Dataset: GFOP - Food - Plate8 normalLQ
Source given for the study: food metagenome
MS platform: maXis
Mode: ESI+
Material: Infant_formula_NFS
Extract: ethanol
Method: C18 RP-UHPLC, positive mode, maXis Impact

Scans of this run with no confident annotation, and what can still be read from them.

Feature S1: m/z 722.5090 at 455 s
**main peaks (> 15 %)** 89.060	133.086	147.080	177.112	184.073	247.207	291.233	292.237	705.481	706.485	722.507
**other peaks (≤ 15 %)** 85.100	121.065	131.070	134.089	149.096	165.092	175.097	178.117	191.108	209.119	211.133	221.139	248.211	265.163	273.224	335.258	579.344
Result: Losses from the precursor: NH3 to 705.481. By mass alone: 149.096 C10H13O+, 133.086 C6H13O3+, 131.070 C6H11O3+, 89.060 C4H9O2+, 85.100 C6H13+. Commonly read as 133.086 (polyethylene glycol unit), 89.060 (polyethylene glycol unit), though other structures fit. Formula: undetermined. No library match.

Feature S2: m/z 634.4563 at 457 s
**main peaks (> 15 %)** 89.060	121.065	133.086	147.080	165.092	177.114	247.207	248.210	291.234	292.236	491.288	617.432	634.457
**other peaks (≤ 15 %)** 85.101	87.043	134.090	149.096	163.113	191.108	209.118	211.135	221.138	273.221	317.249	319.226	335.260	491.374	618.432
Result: The ion is C33H64NO10+.

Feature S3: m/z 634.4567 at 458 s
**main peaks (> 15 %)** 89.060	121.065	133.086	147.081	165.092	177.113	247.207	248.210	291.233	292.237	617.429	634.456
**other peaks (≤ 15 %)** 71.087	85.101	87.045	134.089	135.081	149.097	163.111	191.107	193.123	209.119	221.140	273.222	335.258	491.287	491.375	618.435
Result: Losses from the precursor: NH3 to 617.429. By mass alone: 163.111 C11H15O+, 135.081 C9H11O+, 133.086 C6H13O3+, 121.065 C8H9O+, 89.060 C4H9O2+, 85.101 C6H13+. Commonly read as 133.086 (polyethylene glycol unit), 89.060 (polyethylene glycol unit), though other structures fit. Formula: undetermined. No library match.

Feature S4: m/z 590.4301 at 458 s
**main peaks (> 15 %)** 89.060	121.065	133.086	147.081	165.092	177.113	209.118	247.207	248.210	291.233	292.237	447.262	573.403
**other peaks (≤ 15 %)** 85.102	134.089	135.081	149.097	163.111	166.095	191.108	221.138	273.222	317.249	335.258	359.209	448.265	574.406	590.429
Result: Losses from the precursor: NH3 to 573.403. By mass alone: 163.111 C11H15O+, 121.065 C8H9O+, 89.060 C4H9O2+, 85.102 C6H13+. Commonly read as 89.060 (polyethylene glycol unit), though other structures fit. Formula: undetermined. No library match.

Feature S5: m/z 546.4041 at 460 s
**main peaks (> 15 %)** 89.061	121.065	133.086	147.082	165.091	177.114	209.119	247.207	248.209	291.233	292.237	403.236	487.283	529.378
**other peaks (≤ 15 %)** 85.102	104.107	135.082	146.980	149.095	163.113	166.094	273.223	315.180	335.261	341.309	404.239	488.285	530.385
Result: By mass alone: 133.086 C6H13O3+, 121.065 C8H9O+, 104.107 C5H14NO+. Commonly read as 133.086 (polyethylene glycol unit), though other structures fit. Formula: undetermined. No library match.

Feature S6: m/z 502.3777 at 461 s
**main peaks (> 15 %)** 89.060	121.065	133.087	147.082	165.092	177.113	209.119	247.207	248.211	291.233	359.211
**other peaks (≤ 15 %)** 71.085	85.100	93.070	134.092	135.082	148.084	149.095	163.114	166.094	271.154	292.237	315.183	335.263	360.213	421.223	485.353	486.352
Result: By mass alone: 121.065 C8H9O+, 71.085 C5H11+. Formula: undetermined. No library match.

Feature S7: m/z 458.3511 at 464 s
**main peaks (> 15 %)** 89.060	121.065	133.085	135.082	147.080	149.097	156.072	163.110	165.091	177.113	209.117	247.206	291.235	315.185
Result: By mass alone: 121.065 C8H9O+, 89.060 C4H9O2+. Commonly read as 89.060 (polyethylene glycol unit), though other structures fit. Formula: undetermined. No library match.

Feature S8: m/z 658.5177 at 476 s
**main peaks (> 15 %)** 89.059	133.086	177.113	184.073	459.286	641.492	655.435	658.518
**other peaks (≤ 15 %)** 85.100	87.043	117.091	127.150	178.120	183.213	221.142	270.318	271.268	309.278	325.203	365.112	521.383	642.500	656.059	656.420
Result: By mass alone: 117.091 C6H13O2+, 89.059 C4H9O2+, 87.043 C4H7O2+, 85.100 C6H13+. Commonly read as 89.059 (polyethylene glycol unit), though other structures fit. Formula: undetermined. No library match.

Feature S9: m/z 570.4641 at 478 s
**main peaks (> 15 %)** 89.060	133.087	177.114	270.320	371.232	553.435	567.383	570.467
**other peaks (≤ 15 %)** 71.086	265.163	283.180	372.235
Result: Losses from the precursor: NH3 to 553.435. By mass alone: 89.060 C4H9O2+, 71.086 C5H11+. Commonly read as 89.060 (polyethylene glycol unit), though other structures fit. Formula: undetermined. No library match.

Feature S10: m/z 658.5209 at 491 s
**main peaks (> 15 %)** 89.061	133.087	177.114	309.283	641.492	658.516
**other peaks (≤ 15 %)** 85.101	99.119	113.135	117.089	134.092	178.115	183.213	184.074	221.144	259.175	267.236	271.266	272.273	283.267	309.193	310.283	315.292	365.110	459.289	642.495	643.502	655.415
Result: Losses from the precursor: NH3 to 641.492. By mass alone: 85.101 C6H13+. Formula: undetermined. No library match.

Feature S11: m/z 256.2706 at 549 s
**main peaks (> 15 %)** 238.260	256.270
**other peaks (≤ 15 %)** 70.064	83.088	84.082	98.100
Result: Losses from the precursor: H2O to 238.260. Formula: undetermined. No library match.

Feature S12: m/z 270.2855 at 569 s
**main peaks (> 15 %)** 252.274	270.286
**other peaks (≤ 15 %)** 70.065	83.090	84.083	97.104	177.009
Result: Losses from the precursor: H2O to 252.274. By mass alone: 70.065 C4H8N+. Commonly read as 70.065 (proline immonium), though other structures fit. Formula: undetermined. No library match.

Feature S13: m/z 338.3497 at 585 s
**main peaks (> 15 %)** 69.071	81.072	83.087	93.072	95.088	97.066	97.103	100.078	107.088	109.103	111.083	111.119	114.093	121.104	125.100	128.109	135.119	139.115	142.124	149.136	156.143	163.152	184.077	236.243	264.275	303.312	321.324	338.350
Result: Losses from the precursor: H2O + NH3 to 303.312. Formula: undetermined. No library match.

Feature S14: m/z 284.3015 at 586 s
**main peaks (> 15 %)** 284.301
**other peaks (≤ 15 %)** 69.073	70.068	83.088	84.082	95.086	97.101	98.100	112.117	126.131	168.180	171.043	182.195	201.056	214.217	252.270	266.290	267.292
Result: Losses from the precursor: H2O to 266.290. Formula: undetermined. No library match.

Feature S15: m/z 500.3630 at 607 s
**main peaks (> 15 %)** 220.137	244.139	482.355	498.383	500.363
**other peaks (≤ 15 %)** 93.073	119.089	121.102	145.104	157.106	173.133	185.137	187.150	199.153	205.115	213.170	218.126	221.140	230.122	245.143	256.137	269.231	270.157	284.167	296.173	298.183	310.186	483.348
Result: Formula: undetermined. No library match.

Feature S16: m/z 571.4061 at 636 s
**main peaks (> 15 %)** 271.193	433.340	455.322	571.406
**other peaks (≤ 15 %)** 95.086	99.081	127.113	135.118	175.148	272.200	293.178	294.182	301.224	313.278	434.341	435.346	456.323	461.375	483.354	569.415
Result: By mass alone: 99.081 C6H11O+, 95.086 C7H11+. Formula: undetermined. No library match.

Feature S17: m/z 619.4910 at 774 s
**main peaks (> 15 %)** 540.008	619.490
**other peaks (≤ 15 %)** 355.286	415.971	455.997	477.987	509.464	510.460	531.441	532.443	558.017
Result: Tentative composition C36H68NaO6+.

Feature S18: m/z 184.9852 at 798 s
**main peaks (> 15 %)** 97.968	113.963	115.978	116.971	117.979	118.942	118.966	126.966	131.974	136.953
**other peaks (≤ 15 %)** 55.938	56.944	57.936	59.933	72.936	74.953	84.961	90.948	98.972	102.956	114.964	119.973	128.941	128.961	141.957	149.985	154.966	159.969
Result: Reads as inorganic or metal-containing ion. A better scan would help confirm this.
